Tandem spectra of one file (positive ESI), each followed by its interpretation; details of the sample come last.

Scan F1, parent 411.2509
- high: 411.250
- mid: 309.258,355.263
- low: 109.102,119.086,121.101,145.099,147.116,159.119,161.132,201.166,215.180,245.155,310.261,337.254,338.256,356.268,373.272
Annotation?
Likely formula C24H36O4 ([M+Na]+, ion C24H36NaO4+). Confidence 0.70. Observed at 377 s.
Candidates for C24H36O4 [M+Na]+, with the chance of each: 3,12-Diketocholanic acid, CC(CCC(=O)O)C1CCC2C3CCC4CC(=O)CCC4(C)C3CC(=O)C12C, p=38% | 3,7-Diketocholanic acid, CC(CCC(=O)O)C1CCC2C3C(=O)CC4CC(=O)CCC4(C)C3CCC12C, p=9% | not listed, p=53%
Fragment ions: m/z 411.250 precursor | m/z 337.254 C24H33O+ (loss of H3NaO3) | m/z 309.258 C23H33+ (loss of CH3NaO4) | m/z 245.155 C16H21O2+ (loss of C8H15NaO2) | m/z 215.180 C16H23+ (loss of C8H13NaO4) | m/z 161.132 C12H17+ | m/z 147.116 C11H15+ | m/z 121.101 C9H13+ | m/z 119.086 C9H11+ | m/z 109.102 C8H13+

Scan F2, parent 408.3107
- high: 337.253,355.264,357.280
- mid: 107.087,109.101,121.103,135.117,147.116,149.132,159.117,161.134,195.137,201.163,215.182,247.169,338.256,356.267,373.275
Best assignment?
Ion formula C24H42NO4+; adduct and structure open. Observed at 394 s.

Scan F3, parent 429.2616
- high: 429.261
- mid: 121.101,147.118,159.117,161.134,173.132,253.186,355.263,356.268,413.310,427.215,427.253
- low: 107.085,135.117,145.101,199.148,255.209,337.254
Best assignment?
[M+Na]+ of C24H38O5; a weak lead is 3-alpha-7-beta-12-keto, CC(CCC(=O)O)C1CCC2C3C(O)CC4CC(O)CCC4(C)C3CC(=O)C12C or something close to it. Class: Steroids and steroid derivatives. A better scan would help confirm this. Confidence 0.60. Observed at 329 s.
Candidates for C24H38O5 [M+Na]+, with the chance of each: 3-alpha-7-beta-12-keto, CC(CCC(=O)O)C1CCC2C3C(O)CC4CC(O)CCC4(C)C3CC(=O)C12C, p=34% | 6alpha,7alpha-Dihydroxy-3-oxo-5beta-cholan-24-oic Acid, CC(CCC(=O)O)C1CCC2C3C(O)C(O)C4CC(=O)CCC4(C)C3CCC12C, p=11% | CC(CCC(=O)O)C1CCC2C3C(O)CC4CC(O)CCC4(C)C3C(=O)CC12C, p=5% | CC(CCC(=O)O)C1CCC2C3CC(O)C4CC(O)CCC4(C)C3CC(=O)C12C, p=5% | CC(CCC(=O)O)C1CC(=O)C2C3CCC4CC(O)CCC4(C)C3CC(O)C12C, p=3% | not listed, p=42%
Fragment ions: m/z 429.261 precursor | m/z 356.268 C22H37NaO2+• | m/z 355.263 C24H35O2+ (loss of H3NaO3) | m/z 337.254 C24H33O+ (loss of H5NaO4) | m/z 199.148 C15H19+ | m/z 173.132 C13H17+ | m/z 159.117 C12H15+ | m/z 147.118 C11H15+ | m/z 145.101 C11H13+ | m/z 135.117 C10H15+ | m/z 121.101 C9H13+ | m/z 107.085 C8H11+

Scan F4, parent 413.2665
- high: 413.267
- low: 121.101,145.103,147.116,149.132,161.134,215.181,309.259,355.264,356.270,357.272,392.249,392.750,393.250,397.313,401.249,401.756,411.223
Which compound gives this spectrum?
Tentatively 12-Ketolithocholic acid, CC(CCC(=O)O)C1CCC2C3CCC4CC(O)CCC4(C)C3CC(=O)C12C (C24H38O4, [M+Na]+). Confidence 0.53. Observed at 372 s.
Candidates for C24H38O4 [M+Na]+, with the chance of each: 12-Ketolithocholic acid, CC(CCC(=O)O)C1CCC2C3CCC4CC(O)CCC4(C)C3CC(=O)C12C, p=53% | 3a,7k-chenodeoxy-cholic-acid, CC(CCC(=O)O)C1CCC2C3C(=O)CC4CC(O)CCC4(C)C3CCC12C, p=11% | 7beta-Hydroxy-12-oxo-5beta-cholan-24-oic Acid, CC(CCC(=O)O)C1CCC2C3C(O)CC4CCCCC4(C)C3CC(=O)C12C, p=4% | not listed, p=32%
Fragment ions: m/z 413.267 precursor | m/z 355.264 C24H35O2+ (loss of H3NaO2) | m/z 309.259 C23H33+ (loss of CH5NaO4) | m/z 215.181 C16H23+ (loss of C8H15NaO4) | m/z 161.134 C12H17+ | m/z 149.132 C11H17+ | m/z 121.101 C9H13+

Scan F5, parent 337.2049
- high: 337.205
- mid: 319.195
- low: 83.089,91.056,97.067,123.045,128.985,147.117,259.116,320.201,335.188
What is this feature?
Precursor loses H2O to 319.195. By mass alone: 147.117 C11H15+. Observed at 430 s.

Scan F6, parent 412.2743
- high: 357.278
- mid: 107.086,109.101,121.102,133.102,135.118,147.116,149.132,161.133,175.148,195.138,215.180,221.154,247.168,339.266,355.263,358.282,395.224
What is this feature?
By mass alone: 161.133 C12H17+, 147.116 C11H15+, 135.118 C10H15+, 121.102 C9H13+, 107.086 C8H11+. Observed at 390 s.

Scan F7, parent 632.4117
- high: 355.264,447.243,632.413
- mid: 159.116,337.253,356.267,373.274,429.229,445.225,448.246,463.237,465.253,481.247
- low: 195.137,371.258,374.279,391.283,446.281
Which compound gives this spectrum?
Not annotated. Observed at 330 s.

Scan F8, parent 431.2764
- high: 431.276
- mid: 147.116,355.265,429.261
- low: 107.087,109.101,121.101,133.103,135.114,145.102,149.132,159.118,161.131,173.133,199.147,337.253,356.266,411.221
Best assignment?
Ion formula C24H40NaO5+; adduct and structure open. Observed at 332 s.

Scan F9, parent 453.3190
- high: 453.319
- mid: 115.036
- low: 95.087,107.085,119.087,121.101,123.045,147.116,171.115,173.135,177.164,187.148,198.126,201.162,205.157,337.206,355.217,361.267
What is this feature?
Likely formula C24H46O6 ([M+Na]+, ion C24H46NaO6+). A better scan would help confirm this. Confidence 0.88. Observed at 437 s.
Fragment ions: m/z 453.319 precursor | m/z 205.157 C12H22NaO+ | m/z 187.148 C14H19+ | m/z 177.164 C13H21+ | m/z 121.101 C9H13+ | m/z 119.087 C9H11+ | m/z 115.036 C3H8NaO3+ | m/z 107.085 C8H11+

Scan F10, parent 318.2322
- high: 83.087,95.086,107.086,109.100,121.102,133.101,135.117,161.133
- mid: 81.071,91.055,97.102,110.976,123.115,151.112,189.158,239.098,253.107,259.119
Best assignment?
By mass alone: 107.086 C8H11+, 97.102 C7H13+, 95.086 C7H11+. Observed at 428 s.

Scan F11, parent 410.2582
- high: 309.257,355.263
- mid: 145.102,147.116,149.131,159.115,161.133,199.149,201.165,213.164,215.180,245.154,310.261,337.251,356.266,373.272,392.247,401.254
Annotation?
By mass alone: 161.133 C12H17+, 145.102 C11H13+. Observed at 373 s.

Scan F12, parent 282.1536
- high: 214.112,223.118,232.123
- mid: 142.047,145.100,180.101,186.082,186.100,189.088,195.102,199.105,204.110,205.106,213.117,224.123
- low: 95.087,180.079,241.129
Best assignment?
Unassigned. Observed at 341 s.

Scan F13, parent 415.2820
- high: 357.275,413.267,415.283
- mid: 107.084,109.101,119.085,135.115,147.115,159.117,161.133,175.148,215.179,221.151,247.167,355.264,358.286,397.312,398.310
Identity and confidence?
Ion formula C24H40NaO4+; adduct and structure open. Observed at 395 s.

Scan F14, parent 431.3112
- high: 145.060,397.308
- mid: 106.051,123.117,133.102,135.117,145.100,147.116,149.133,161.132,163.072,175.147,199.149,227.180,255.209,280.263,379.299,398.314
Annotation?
Likely formula C22H42N2O6 ([M+H]+, ion C22H43N2O6+). Class: Carboxylic acids and derivatives. Confidence 0.94. Observed at 421 s.
Candidates for C22H42N2O6 [M+H]+, with the chance of each: N-3-hydroxy-13-methyl-hexadecanoyl glycyl-serine, CC(C)CCCCCCCCCCCC(O)CC(=O)NCC(=O)NC(CO)C(=O)O, p=30% | CCCC(C)CCCCCCCCCC(O)CC(=O)NCC(=O)NC(CO)C(=O)O, p=4% | CCCCCCCCCCCCCCC(O)CC(=O)NCC(=O)NC(CO)C(=O)O (in silico), p=3% | not listed, p=63%
Fragment ions: m/z 280.263 C18H34NO+ (loss of C4H9NO5) | m/z 227.180 C17H23+ | m/z 199.149 C15H19+ | m/z 175.147 C13H19+ | m/z 163.072 C5H11N2O4+ | m/z 149.133 C11H17+ | m/z 147.116 C11H15+ | m/z 145.060 C5H9N2O3+ | m/z 135.117 C10H15+ | m/z 133.102 C10H13+ | m/z 123.117 C9H15+ | m/z 106.051 C3H8NO3+

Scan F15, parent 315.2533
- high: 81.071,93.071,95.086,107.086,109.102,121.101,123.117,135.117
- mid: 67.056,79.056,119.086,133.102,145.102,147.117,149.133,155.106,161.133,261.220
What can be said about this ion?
Likely formula C18H34O4 ([M+H]+, ion C18H35O4+). Confidence 0.90. Observed at 367 s.
Candidates for C18H34O4 [M+H]+, with the chance of each: 18-hydroxy-(9,10)-epoxy-octadecanoate, O=C(O)CCCCCCCC1OC1CCCCCCCCO, p=11% | not listed, p=89%
Fragment ions: m/z 161.133 C12H17+ (loss of C6H18O4) | m/z 155.106 C9H15O2+ (loss of C9H20O2) | m/z 149.133 C11H17+ (loss of C7H18O4) | m/z 147.117 C11H15+ (loss of C7H20O4) | m/z 145.102 C11H13+ (loss of C7H22O4) | m/z 135.117 C10H15+ (loss of C8H20O4) | m/z 133.102 C10H13+ (loss of C8H22O4) | m/z 123.117 C9H15+ (loss of C9H20O4) | m/z 121.101 C9H13+ (loss of C9H22O4) | m/z 119.086 C9H11+ (loss of C9H24O4) | m/z 109.102 C8H13+ | m/z 107.086 C8H11+ | m/z 95.086 C7H11+ | m/z 93.071 C7H9+

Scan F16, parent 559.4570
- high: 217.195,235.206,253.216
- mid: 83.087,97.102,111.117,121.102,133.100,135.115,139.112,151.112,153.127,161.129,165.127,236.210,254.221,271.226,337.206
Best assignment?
Tentative composition C32H63O7+. Confidence 0.53. Observed at 431 s.
Candidates for C32H62O7 [M+H]+, with the chance of each: O=C(O)CCCCCCCCC(O)CCCCCCOC(=O)CCCCCCCCC(O)CCCCCCO, p=7% | O=C(O)CCCCCCCCC(CCCCCCO)OC(=O)CCCCCCCCC(O)CCCCCCO, p=6% | not listed, p=87%
Fragment ions: m/z 253.216 C16H29O2+ | m/z 235.206 C16H27O+ | m/z 217.195 C16H25+ | m/z 165.127 C11H17O+ | m/z 153.127 C10H17O+ | m/z 151.112 C10H15O+ | m/z 139.112 C9H15O+ | m/z 133.100 C10H13+ | m/z 121.102 C9H13+ | m/z 111.117 C8H15+ | m/z 97.102 C7H13+

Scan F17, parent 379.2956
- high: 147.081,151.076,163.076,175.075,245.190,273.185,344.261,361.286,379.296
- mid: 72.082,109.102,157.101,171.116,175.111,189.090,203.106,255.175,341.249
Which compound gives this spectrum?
Likely formula C22H38N2O3 ([M+H]+, ion C22H39N2O3+). Confidence 0.87. Observed at 326 s.
Fragment ions: m/z 379.296 precursor | m/z 361.286 C22H37N2O2+ (loss of H2O) | m/z 245.190 C17H25O+ (loss of C5H14N2O2) | m/z 175.111 C12H15O+ | m/z 175.075 C11H11O2+ | m/z 163.076 C10H11O2+ | m/z 157.101 C12H13+ | m/z 151.076 C9H11O2+ | m/z 147.081 C10H11O+ | m/z 109.102 C8H13+

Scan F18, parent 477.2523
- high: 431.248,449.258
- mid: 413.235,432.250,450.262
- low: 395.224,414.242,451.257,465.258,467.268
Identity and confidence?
Precursor loses CO to 449.258, CH2O2 to 431.248. Ranked ion formulas (unconfirmed): C32H33N2O2+ (score 0.27, explains 60%). Observed at 354 s.

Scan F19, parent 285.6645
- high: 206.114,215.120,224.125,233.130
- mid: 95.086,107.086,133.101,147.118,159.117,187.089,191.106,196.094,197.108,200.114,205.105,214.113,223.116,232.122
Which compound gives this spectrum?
Not annotated. Observed at 330 s.

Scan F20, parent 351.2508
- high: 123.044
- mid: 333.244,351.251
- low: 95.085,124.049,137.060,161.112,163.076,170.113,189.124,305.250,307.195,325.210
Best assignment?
Tentative composition C19H36NaO4+. This ion alone may not settle the call. Confidence 0.76. Observed at 417 s.
Fragment ions: m/z 351.251 precursor | m/z 189.124 C11H18NaO+ (loss of C8H18O3) | m/z 137.060 C8H9O2+ | m/z 123.044 C7H7O2+ | m/z 95.085 C7H11+

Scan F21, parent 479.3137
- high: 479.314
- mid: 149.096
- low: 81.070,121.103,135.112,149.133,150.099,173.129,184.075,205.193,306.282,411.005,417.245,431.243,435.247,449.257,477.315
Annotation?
Ion formula C29H44NaO4+; adduct and structure open. This ion alone may not settle the call. Observed at 408 s.

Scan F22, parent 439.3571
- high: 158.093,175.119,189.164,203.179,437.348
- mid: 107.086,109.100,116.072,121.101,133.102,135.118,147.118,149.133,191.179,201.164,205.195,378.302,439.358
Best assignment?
Ion formula C30H47O2+; adduct and structure open. Observed at 396 s.

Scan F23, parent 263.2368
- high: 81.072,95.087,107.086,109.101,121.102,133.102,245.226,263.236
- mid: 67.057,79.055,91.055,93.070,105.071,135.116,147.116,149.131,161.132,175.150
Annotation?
Ion formula C18H31O+; adduct and structure open. Class: Fatty Acyls. Confidence 1.00. Observed at 427 s.
Fragment ions: m/z 263.236 precursor | m/z 245.226 C18H29+ (loss of H2O) | m/z 147.116 C11H15+ (loss of C7H16O) | m/z 133.102 C10H13+ (loss of C8H18O) | m/z 121.102 C9H13+ (loss of C9H18O) | m/z 109.101 C8H13+ (loss of C10H18O) | m/z 107.086 C8H11+ (loss of C10H20O) | m/z 105.071 C8H9+ (loss of C10H22O) | m/z 95.087 C7H11+ (loss of C11H20O) | m/z 93.070 C7H9+ (loss of C11H22O) | m/z 91.055 C7H7+ (loss of C11H24O) | m/z 79.055 C6H7+ (loss of C12H24O)

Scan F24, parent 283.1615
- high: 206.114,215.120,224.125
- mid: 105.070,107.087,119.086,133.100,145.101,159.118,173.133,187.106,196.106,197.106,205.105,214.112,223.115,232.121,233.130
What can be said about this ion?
No annotation. Observed at 333 s.

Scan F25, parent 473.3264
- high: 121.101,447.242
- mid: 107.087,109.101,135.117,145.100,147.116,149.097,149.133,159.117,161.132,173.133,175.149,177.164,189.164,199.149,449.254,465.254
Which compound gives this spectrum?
Tentative composition C29H45O5+. Confidence 0.53. Observed at 364 s.
Fragment ions: m/z 199.149 C15H19+ | m/z 189.164 C14H21+ | m/z 177.164 C13H21+ | m/z 175.149 C13H19+ | m/z 173.133 C13H17+ | m/z 161.132 C12H17+ | m/z 159.117 C12H15+ | m/z 149.133 C11H17+ | m/z 149.097 C10H13O+ | m/z 145.100 C11H13+ | m/z 135.117 C10H15+ | m/z 121.101 C9H13+ | m/z 109.101 C8H13+ | m/z 107.087 C8H11+

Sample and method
Source: Mus musculus
MS platform: maXis
Preparation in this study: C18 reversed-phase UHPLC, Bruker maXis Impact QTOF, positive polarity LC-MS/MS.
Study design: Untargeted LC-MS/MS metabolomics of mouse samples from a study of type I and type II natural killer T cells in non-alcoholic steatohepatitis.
Method: C18 reversed-phase UHPLC, positive mode, maXis Impact
Title: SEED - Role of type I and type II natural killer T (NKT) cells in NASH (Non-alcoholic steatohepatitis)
